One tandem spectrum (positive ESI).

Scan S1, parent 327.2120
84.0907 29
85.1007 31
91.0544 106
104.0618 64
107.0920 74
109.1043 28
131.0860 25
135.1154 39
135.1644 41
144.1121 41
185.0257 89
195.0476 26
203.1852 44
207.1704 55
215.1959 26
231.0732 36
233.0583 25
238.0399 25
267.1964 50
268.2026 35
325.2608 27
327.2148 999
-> Ion formula probably C16H32NaO5+. Another ion of the same compound would help confirm this. It comes off at 332 s.

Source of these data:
Species: Homo sapiens
Instrument: maXis
Study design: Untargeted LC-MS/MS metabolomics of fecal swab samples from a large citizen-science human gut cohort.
Material: feces
Extract: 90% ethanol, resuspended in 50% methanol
Study: AmericanGut3K dataset
